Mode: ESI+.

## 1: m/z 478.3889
[59.060[23.0]; 75.963[9.2]; 76.915[8.7]; 88.112[100.0] = C5H14N+; 113.060[12.4] = C6H9O2+; 117.075[8.8]; 157.070[10.6]; 223.096[9.5] = C12H15O4+; 381.844[9.9]]
Call: Best ion formula, uncertain: C29H52NO4+. The spectrum may be mixed. RT = 9.1 min Collision energy 30.

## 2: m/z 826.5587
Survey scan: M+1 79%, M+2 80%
[146.982[12.8]; 184.073[100.0] = C5H15NO4P+; 353.305[48.4] = C22H41O3+; 475.219[11.3]; 524.195[13.4]; 637.522[62.1]]
Call: Best ion formula, uncertain: C45H81NO10P+. A better scan would help confirm this. RT = 9.1 min Collision energy 30.
Possible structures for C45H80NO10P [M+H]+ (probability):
- 8% CCCCCCCCCCCCCCCCC(=O)OCC(COP(=O)([O-])OCC[N+](C)(C)C)OC(=O)CCCC=CCC1C=CC(=O)C1C=CC(O)CCCCC
- 4% CCCCCCCCCCCCCCCCC(=O)OC(COC(=O)CCCC=CCC1C=CC(=O)C1C=CC(O)CCCCC)COP(=O)([O-])OCC[N+](C)(C)C
- 88% something else

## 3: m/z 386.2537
[88.112[100.0] = C5H14N+; 102.128[51.8] = C6H16N+; 243.151[23.0]; 267.230[23.6]]
Call: Best ion formula, uncertain: C20H36NO6+. The spectrum may be mixed. RT = 9.1 min Collision energy 30.

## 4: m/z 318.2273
[97.065[87.0] = C6H9O+; 99.044[100.0] = C5H7O2+; 101.060[58.0] = C5H9O2+; 113.059[49.8] = C6H9O2+; 113.946[34.4]; 115.075[36.5] = C6H11O2+; 157.086[49.9] = C8H13O3+; 236.044[35.0]]
Call: Best ion formula, uncertain: C16H32NO5+. The spectrum may be mixed. RT = 9.1 min Collision energy 30.

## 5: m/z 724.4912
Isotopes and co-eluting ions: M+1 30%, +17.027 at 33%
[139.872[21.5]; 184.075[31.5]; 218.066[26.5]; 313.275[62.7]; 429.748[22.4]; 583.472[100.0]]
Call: Best ion formula, uncertain: C40H71NO8P+. RT = 9.1 min Collision energy 30.

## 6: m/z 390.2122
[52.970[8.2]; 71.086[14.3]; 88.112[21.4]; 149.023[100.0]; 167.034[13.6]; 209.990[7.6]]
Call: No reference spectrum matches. No confident formula. Fragments with one fitting formula: 88.112 C5H14N+, 71.086 C5H11+. The spectrum may be mixed. RT = 9.1 min Collision energy 30.

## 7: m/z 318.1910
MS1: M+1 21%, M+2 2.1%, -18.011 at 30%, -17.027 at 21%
[75.904[32.5]; 97.065[72.1] = C6H9O+; 99.044[100.0] = C5H7O2+; 101.060[43.3] = C5H9O2+]
Call: Best ion formula, uncertain: C15H28NO6+. RT = 9.1 min Collision energy 30.

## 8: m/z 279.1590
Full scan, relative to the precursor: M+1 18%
[57.070[4.9] = C4H9+; 149.023[100.0] = C8H5O3+]
Call: Ion formula C16H23O4+; adduct and structure open. Likely class: Benzene and substituted derivatives. A better scan would help confirm this. RT = 9.1 min Collision energy 30.
Possible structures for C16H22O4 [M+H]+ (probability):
- 29% Dibutyl phthalate, CCCCOC(=O)c1ccccc1C(=O)OCCCC
- 8% Diisobutyl phthalate, CC(C)COC(=O)c1ccccc1C(=O)OCC(C)C
- 6% Octyl hydrogen phthalate, CCCCCCCCOC(=O)c1ccccc1C(=O)O
- 57% something else

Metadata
Source: Caenorhabditis elegans
Mass spectrometer: Thermo Orbitrap ID-X Tribrid
Material: whole worms (day 1 adults)
Time: day 1 adult
Medium: NGM plates with OP50, 51 mM NaCl
Method: positive mode lipidomics, C18
Genotype: osm-8(dr170) mutant
Sample: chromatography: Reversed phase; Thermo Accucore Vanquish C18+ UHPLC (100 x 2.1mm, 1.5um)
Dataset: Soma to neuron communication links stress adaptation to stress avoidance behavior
